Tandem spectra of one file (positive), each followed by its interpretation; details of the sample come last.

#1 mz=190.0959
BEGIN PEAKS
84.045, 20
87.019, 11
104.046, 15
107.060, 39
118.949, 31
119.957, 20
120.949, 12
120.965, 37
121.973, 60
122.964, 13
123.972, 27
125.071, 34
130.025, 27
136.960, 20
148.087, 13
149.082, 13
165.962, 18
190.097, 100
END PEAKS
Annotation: C10H12N3O+; most likely C10H11N3O as [M+H]+. No structure assigned. Much of the strong signal is not assigned to this ion. Eluted at 6.3 min.

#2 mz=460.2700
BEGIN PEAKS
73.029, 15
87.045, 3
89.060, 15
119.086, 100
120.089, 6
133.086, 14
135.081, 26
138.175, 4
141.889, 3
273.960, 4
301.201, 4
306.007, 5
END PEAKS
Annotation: Low-mass fragments fit 119.086 C9H11+, 89.060 C4H9O2+, 73.029 C3H5O2+. Tentative formulas, best first: C26H38NO6+ (score 0.49, explains 75%). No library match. Eluted at 6.2 min.

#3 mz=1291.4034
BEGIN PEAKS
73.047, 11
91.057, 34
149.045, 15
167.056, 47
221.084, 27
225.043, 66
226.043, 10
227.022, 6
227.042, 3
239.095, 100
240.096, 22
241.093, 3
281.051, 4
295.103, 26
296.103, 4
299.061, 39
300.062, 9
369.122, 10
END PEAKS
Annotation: Likely siloxane background ion. Eluted at 6.5 min.

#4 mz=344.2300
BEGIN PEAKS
57.070, 4
89.060, 100 (C4H9O2+ from *CCOCCO)
90.064, 3
90.977, 5
105.034, 66 (C7H5O+)
106.037, 4
107.967, 18
133.086, 58 (C6H13O3+ from *CCOCCOCCO)
134.089, 6
151.182, 4
163.076, 97 (C10H11O2+ (C4H23NO6 lost))
164.078, 14
177.112, 23 (C8H17O4+ from *CCOCCOCCOCCO)
177.208, 4
239.150, 4
327.202, 35 (C14H31O8+ (NH3 lost))
END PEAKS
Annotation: [M+NH4]+ of C14H30O8, probably heptaethylene glycol, OCCOCCOCCOCCOCCOCCOCCO. Class: Organooxygen compounds. Eluted at 6.4 min.
Candidates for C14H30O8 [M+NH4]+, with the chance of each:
- heptaethylene glycol, OCCOCCOCCOCCOCCOCCOCCO, p=0.88
- none of these, p=0.12

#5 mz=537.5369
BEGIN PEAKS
281.295, 35 (C18H37N2+)
282.278, 100 (C18H36NO+)
283.282, 18
299.305, 23 (C18H39N2O+)
300.309, 7
537.538, 6 (C34H69N2O2+ (precursor))
END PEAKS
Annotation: Tentatively N-[2-(hexadecanoylamino)ethyl]hexadecanamide, CCCCCCCCCCCCCCCC(=O)NCCNC(=O)CCCCCCCCCCCCCCC or a related isomer (C34H68N2O2, [M+H]+). Class: Fatty Acyls. Eluted at 6.3 min.
Candidates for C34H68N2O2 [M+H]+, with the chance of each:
- N-[2-(hexadecanoylamino)ethyl]hexadecanamide, CCCCCCCCCCCCCCCC(=O)NCCNC(=O)CCCCCCCCCCCCCCC, p=0.68
- none of these, p=0.32

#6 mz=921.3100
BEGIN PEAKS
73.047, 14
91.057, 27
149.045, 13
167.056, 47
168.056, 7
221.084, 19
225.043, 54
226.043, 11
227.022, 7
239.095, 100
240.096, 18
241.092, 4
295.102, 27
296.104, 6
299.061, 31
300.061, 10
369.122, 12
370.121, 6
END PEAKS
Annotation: Likely siloxane background ion. Eluted at 6.4 min.

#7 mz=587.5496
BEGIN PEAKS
57.034, 29 (C3H5O+)
59.050, 100 (C3H7O+)
60.053, 3
64.978, 4
77.106, 3
81.031, 10 (C3H6NaO+)
87.044, 12 (C4H7O2+)
90.977, 5
99.081, 7 (C6H11O+)
108.086, 4
115.075, 9 (C6H11O2+)
117.091, 23 (C6H13O2+)
162.998, 3
175.133, 8
233.173, 3
380.350, 3
447.293, 3
587.549, 81 (C36H72N2NaO2+ (precursor))
END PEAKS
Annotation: Tentatively N-[2-(hexadecanoylamino)ethyl]octadecanamide, CCCCCCCCCCCCCCCCCC(=O)NCCNC(=O)CCCCCCCCCCCCCCC or a related isomer (C36H72N2O2, [M+Na]+). Another ion of the same compound would help confirm this. Eluted at 6.6 min.

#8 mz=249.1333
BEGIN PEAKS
59.050, 6 (C3H7O+ (C9H10N4O lost))
79.054, 15 (C6H7+ (C6H10N4O2 lost))
81.070, 51 (C6H9+ (C6H8N4O2 lost))
87.019, 4 (C2H3N2O2+ (C10H14N2 lost))
124.087, 100 (C6H10N3+ (C6H7NO2 lost))
125.071, 21 (C6H9N2O+ (C6H8N2O lost))
148.087, 12 (C8H10N3+ (C4H7NO2 lost))
149.071, 5 (C8H9N2O+ (C4H8N2O lost))
150.067, 8 (C7H8N3O+ (C5H9NO lost))
162.043, 39 (C8H6N2O2+•)
165.114, 12 (C8H13N4+ (C4H4O2 lost))
166.098, 22 (C8H12N3O+ (C4H5NO lost))
170.056, 7
190.097, 19 (C10H12N3O+ (C2H5NO lost))
191.082, 16 (C10H11N2O2+ (C2H6N2 lost))
207.124, 44 (C10H15N4O+ (C2H2O lost))
208.108, 16 (C10H14N3O2+ (C2H3N lost))
249.134, 21 (C12H17N4O2+ (precursor))
END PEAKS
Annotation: Best ion formula, uncertain: C12H17N4O2+. Another ion of the same compound would help confirm this. Eluted at 6.3 min.

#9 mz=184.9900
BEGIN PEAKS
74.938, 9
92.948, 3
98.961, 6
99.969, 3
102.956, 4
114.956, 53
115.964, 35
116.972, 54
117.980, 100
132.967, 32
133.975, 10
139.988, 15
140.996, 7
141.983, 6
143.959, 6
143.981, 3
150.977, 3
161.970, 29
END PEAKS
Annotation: Likely inorganic or metal-containing ion. Eluted at 6.5 min.

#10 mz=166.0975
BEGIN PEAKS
83.061, 3
84.045, 9 (C4H6NO+ (C4H6N2 lost))
84.946, 2
85.040, 13 (C3H5N2O+ (C5H7N lost))
102.956, 3
124.051, 2
124.087, 100 (C6H10N3+ (C2H2O lost))
125.071, 12 (C6H9N2O+ (C2H3N lost))
125.082, 10
125.091, 7
125.972, 4
126.066, 7 (C5H8N3O+ (C3H4 lost))
148.087, 3
149.071, 10 (C8H9N2O+ (NH3 lost))
150.066, 3
166.098, 46 (C8H12N3O+ (precursor))
END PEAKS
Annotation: C8H12N3O+; most likely C8H11N3O as [M+H]+. No structure assigned. Eluted at 6.3 min.
Candidates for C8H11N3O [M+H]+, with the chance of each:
- N-(2,5-dimethylpyrimidin-4-yl)acetamide, CC(=O)Nc1nc(C)ncc1C (in silico), p=0.09
- CC(=O)Nc1cnc(C)nc1C (in silico), p=0.04
- CC(=O)Nc1nc(C)cnc1C (in silico), p=0.04
- none of these, p=0.83

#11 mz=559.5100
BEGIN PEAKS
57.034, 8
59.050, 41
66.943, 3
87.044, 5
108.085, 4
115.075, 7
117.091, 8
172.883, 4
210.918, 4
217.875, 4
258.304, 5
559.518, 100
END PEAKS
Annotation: Tentative formulas, best first: C37H67O3+ (score 0.69, explains 58%). If right, neutral C37H66O3, [M+H]+. Under C37H67O3+: assigned ions: 117.091 C6H13O2+, 115.075 C6H11O2+, 87.044 C4H7O2+, 59.050 C3H7O+, 57.034 C3H5O+. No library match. Eluted at 6.4 min.

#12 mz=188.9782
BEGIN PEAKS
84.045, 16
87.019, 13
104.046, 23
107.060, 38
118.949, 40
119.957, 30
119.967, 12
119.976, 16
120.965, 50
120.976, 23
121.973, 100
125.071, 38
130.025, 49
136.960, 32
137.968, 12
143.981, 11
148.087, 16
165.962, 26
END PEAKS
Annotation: Likely inorganic or metal-containing ion. A better scan would help confirm this. Eluted at 6.1 min.

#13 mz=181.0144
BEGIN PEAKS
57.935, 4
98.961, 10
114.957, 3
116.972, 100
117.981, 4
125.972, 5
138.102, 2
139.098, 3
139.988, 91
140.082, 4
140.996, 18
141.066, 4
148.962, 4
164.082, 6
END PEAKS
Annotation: Likely inorganic or metal-containing ion. Eluted at 6.3 min.

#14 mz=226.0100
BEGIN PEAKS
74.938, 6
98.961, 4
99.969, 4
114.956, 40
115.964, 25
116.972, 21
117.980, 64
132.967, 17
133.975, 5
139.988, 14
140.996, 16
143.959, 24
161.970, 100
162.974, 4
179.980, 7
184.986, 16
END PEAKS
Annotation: Likely inorganic or metal-containing ion. Eluted at 6.1 min.

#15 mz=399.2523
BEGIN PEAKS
55.055, 12 (C4H7+)
57.070, 64 (C4H9+ from *CCCC)
73.029, 14 (C3H5O2+)
83.086, 16 (C6H11+)
87.977, 10
90.977, 34
101.096, 29 (C6H13O+ from *CCOCCCC)
104.008, 9
134.899, 7
147.014, 13
160.926, 7
162.998, 98
199.073, 100 (C6H16O5P+)
268.008, 7
284.813, 8
299.161, 27 (C12H28O6P+ from *OP(=O)(OCCOCCCC)OCCOCCCC)
310.021, 9
319.363, 8
END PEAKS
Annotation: [M+H]+ of C18H39O7P, probably Tri(butoxyethyl)phosphate, CCCCOCCOP(=O)(OCCOCCCC)OCCOCCCC. Eluted at 6.6 min.
Candidates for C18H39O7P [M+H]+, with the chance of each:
- Tri(butoxyethyl)phosphate, CCCCOCCOP(=O)(OCCOCCCC)OCCOCCCC, p=0.89
- none of these, p=0.11

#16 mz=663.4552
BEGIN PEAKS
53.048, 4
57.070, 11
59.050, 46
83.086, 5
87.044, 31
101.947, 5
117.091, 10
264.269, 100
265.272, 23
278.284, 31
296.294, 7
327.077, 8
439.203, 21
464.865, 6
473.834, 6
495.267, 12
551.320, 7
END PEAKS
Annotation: Low-mass fragments fit 87.044 C4H7O2+, 83.086 C6H11+, 59.050 C3H7O+, 57.070 C4H9+. No formula scored well. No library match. Eluted at 6.2 min.

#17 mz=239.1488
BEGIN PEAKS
59.050, 3
73.029, 66 (C3H5O2+ (C7H18O4 lost))
87.044, 10 (C4H7O2+ (C6H16O4 lost))
89.060, 100 (C4H9O2+ from *CCOCCO)
90.063, 3
90.977, 21
107.070, 4
115.065, 2
131.996, 3
133.086, 43 (C6H13O3+ from *CCOCCOCCO)
151.097, 3
175.097, 3
175.986, 3
177.112, 3
180.038, 3
195.123, 46 (C8H19O5+ (C2H4O lost))
223.118, 10 (C9H19O6+ (CH4 lost))
239.150, 4 (C10H23O6+ (precursor))
END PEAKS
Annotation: [M+H]+ of C10H22O6, probably pentaethylene glycol, OCCOCCOCCOCCOCCO. Class: Organooxygen compounds. Eluted at 6.4 min.
Candidates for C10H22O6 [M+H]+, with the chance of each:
- pentaethylene glycol, OCCOCCOCCOCCOCCO, p=0.88
- none of these, p=0.12

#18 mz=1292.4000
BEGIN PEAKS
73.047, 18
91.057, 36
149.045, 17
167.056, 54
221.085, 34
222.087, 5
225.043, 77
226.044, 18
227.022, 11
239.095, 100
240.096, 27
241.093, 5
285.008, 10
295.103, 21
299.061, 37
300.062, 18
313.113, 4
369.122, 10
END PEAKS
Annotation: Likely siloxane background ion. Eluted at 6.3 min.

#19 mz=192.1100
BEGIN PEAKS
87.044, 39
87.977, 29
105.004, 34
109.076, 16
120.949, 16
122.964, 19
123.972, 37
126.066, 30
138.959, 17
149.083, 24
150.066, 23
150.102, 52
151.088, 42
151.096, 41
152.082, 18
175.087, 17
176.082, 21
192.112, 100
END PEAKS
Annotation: Low-mass fragments fit 109.076 C6H9N2+. No formula scored well. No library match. Eluted at 6.4 min.

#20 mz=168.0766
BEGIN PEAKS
84.946, 6
85.040, 29 (C3H5N2O+ (C4H5NO lost))
89.060, 7
102.956, 8
116.972, 5
124.087, 6 (C6H10N3+ (CO2 lost))
125.071, 5 (C6H9N2O+ (HNCO lost))
125.082, 38
125.091, 6
125.972, 11
126.055, 7 (C6H8NO2+ (CH2N2 lost))
126.066, 50 (C5H8N3O+ (C2H2O lost))
127.050, 10 (C5H7N2O2+ (C2H3N lost))
127.061, 14
127.968, 8
150.066, 100 (C7H8N3O+ (H2O lost))
151.070, 7
168.077, 86 (C7H10N3O2+ (precursor))
END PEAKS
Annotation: C7H10N3O2+; most likely C7H9N3O2 as [M+H]+. No structure assigned. Eluted at 6.2 min.

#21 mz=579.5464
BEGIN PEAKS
59.050, 6 (C3H7O+)
87.044, 9 (C4H7O2+)
222.225, 6
281.295, 31 (C18H37N2+)
282.278, 100 (C18H36NO+)
283.282, 9
296.259, 11 (C18H34NO2+)
299.305, 10 (C18H39N2O+)
309.325, 10 (C20H41N2+)
310.309, 13 (C20H40NO+)
323.306, 40 (C20H39N2O+)
324.289, 69 (C20H38NO2+)
325.293, 13
341.318, 9 (C20H41N2O2+)
406.450, 7
512.542, 7 (C33H70NO2+ (C3HNO lost))
579.549, 11 (C36H71N2O3+ (precursor))
END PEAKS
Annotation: C36H71N2O3+; most likely C36H70N2O3 as [M+H]+. No structure assigned. Eluted at 6.3 min.
Candidates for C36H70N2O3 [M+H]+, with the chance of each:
- CCCCCCCCCCCCCCCC(=O)NCCN(C(C)=O)C(=O)CCCCCCCCCCCCCCC (in silico), p=0.13
- CCCCCCCCCCCCCCCC(=O)N(CCNC(C)=O)C(=O)CCCCCCCCCCCCCCC (in silico), p=0.03
- none of these, p=0.84

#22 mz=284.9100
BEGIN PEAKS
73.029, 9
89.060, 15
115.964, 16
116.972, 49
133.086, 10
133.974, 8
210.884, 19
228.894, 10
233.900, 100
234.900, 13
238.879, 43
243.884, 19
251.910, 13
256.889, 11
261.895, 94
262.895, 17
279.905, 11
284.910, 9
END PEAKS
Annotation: Likely inorganic or metal-containing ion. Eluted at 6.3 min.

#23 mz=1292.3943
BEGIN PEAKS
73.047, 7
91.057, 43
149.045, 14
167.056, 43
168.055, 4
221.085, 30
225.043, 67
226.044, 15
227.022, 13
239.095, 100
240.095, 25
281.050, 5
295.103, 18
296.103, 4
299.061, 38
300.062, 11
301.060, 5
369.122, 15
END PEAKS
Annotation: Likely siloxane background ion. Eluted at 6.6 min.

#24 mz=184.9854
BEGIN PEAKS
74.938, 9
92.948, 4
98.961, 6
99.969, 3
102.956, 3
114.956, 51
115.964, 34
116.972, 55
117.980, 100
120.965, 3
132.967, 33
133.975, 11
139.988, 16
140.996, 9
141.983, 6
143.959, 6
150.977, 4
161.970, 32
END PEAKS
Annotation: Likely inorganic or metal-containing ion. Eluted at 6.4 min.

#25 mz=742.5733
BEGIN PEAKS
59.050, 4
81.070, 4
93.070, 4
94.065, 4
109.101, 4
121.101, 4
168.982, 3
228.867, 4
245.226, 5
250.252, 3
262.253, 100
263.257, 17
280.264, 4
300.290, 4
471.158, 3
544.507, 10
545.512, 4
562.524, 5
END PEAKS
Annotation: Tentative formulas, best first: C40H82NNaO7P+ (score 0.18, explains 86%). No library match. Eluted at 6.2 min.

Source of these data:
Organism: Homo sapiens
Acquired on: Q Exactive
Material: feces
Extract: ethanol-water (9:1)
Method: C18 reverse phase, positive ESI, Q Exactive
Time: day 6
Keywords: SEED, untargeted metabolomics, fecal
Accession: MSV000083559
